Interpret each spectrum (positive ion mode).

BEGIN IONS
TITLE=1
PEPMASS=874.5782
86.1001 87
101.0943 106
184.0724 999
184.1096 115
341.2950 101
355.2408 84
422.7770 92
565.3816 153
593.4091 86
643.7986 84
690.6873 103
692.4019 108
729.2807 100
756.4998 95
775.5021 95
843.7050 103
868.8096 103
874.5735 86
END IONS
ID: Best ion formula, uncertain: C46H85NO12P+. Confidence 0.80. Retention time: 9.4 min.
Annotated peaks: 874.5735 = C46H85NO12P+ (precursor); 184.1096 = C6H19NO3P+

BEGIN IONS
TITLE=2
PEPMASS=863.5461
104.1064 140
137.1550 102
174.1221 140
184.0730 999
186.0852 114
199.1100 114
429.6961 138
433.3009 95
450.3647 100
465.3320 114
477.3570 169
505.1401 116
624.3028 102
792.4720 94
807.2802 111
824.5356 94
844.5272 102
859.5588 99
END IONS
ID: Best ion formula, uncertain: C44H81NO13P+. What was isolated is the M+1 isotope of that ion. Confidence 0.62. Retention time: 7.6 min.

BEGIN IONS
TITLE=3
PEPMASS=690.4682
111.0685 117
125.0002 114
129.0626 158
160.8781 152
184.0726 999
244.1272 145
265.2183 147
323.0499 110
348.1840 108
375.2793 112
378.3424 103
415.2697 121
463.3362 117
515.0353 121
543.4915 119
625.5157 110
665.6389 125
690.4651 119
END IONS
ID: Likely the lipid PS 30:0 (C36H70NO10P, [M+H-H2O]+). Confidence 0.74. Retention time: 8.4 min.
Annotated peaks: 690.4651 = C36H69NO9P+ (precursor); 543.4915 = C33H68O3P+ (C3HNO6 lost); 348.1840 = C20H29O3P+•; 125.0002 = C2H6O4P+

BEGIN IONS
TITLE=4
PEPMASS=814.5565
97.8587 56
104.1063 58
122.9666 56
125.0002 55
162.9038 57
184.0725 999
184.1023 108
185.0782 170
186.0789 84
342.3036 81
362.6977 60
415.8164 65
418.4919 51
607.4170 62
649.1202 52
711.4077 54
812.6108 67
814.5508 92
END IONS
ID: Likely the lipid PC 36:4;O2 (C44H80NO10P, [M+H]+). Confidence 0.83. Retention time: 9.8 min.
Annotated peaks: 814.5508 = C44H81NO10P+ (precursor); 125.0002 = C2H6O4P+; 104.1063 = C5H14NO+

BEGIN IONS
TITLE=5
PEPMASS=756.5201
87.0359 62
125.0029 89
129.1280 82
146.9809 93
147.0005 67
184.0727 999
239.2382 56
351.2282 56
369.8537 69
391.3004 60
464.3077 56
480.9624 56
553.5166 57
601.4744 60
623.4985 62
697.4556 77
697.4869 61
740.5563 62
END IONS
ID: Best ion formula, uncertain: C41H75NO9P+. This scan alone may not settle the call. Confidence 0.67. Retention time: 9.4 min.
Annotated peaks: 601.4744 = C38H66O3P+ (C3H9NO6 lost); 553.5166 = C35H69O4+; 391.3004 = C28H39O+; 351.2282 = C17H36O5P+; 239.2382 = C16H31O+; 129.1280 = C8H17O+

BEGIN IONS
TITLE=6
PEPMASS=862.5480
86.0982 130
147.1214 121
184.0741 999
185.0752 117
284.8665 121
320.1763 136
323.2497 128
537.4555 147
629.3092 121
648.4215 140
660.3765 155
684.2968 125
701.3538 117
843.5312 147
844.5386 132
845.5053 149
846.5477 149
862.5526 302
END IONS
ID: Best ion formula, uncertain: C44H81NO13P+. This scan alone may not settle the call. Retention time: 7.6 min.

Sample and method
Source: Mus musculus
Instrument: maXis
Sample: sex: female; method: extraction methanol-water (1:1); C18 positive ESI; health: healthy; extract: methanol-water (1:1); genotype: germ free
Title: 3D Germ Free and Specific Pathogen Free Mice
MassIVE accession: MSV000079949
